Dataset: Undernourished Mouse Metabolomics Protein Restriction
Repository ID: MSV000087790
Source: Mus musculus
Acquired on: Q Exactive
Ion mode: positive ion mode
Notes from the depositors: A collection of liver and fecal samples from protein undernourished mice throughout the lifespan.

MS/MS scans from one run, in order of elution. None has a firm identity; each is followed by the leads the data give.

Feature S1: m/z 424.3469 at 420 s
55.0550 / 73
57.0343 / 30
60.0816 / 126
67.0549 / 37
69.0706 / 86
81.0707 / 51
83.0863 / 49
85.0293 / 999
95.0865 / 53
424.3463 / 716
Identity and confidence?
Best ion formula, uncertain: C25H46NO4+. This scan alone may not settle the call. Estimated probability 0.73.
Peak assignments: m/z 55.0550 C4H7+ | m/z 60.0816 C3H10N+ | m/z 69.0706 C5H9+ | m/z 81.0707 C6H9+ | m/z 83.0863 C6H11+ | m/z 85.0293 C4H5O2+ | m/z 95.0865 C7H11+ | m/z 424.3463 precursor

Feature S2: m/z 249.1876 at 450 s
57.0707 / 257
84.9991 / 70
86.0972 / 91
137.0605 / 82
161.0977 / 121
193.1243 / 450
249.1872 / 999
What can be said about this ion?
Mass differences fit C4H8 to 193.1243. By mass alone: 86.0972 C5H12N+, 57.0707 C4H9+.

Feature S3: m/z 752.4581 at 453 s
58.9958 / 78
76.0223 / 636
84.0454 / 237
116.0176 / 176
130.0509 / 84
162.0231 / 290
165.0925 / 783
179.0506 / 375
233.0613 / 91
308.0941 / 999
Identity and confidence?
Likely formula C39H65N3O9S ([M+H]+, ion C39H66N3O9S+). Estimated probability 0.83.
Peak assignments: m/z 58.9958 C2H3S+ | m/z 76.0223 C2H6NS+ | m/z 84.0454 C4H6NO+ | m/z 116.0176 C4H6NOS+ | m/z 130.0509 C5H8NO3+ | m/z 162.0231 C5H8NO3S+ | m/z 165.0925 C10H13O2+

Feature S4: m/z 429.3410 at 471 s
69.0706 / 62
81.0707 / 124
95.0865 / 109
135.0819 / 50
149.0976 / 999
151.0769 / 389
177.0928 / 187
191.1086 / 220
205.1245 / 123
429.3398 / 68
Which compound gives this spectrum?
Composition C28H45O3+; not identified further. Likely class: Prenol lipids. This scan alone may not settle the call. Estimated probability 0.96.
Peak assignments: m/z 69.0706 C5H9+ | m/z 81.0707 C6H9+ | m/z 95.0865 C7H11+ | m/z 135.0819 C9H11O+ | m/z 149.0976 C10H13O+ | m/z 151.0769 C9H11O2+ | m/z 177.0928 C11H13O2+ | m/z 191.1086 C12H15O2+ | m/z 205.1245 C13H17O2+ | m/z 429.3398 precursor
Chance of each structure: 13'-Carboxy-gamma-tocopherol, Cc1c(O)cc2c(c1C)OC(C)(CCCC(C)CCCC(C)CCCC(C)C(=O)O)CC2 as [M+H-H2O]+ (13%) | CC(C)=CCCC(C)=CCCC(C)=CCCC(C)(O)CCc1cc(O)c(C)c(C)c1O as [M+H]+ (4%) | CC(C)=CCCC(C)=CCCC(C)=CCCC(C)(O)CCc1c(C)c(O)cc(C)c1O as [M+H]+ (4%) | other (79%)

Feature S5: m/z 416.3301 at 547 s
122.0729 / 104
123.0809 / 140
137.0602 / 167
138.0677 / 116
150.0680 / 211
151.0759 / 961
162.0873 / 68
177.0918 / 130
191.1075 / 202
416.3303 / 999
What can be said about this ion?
Ranked ion formulas (unconfirmed): C23H47NO3P+ 0.12.
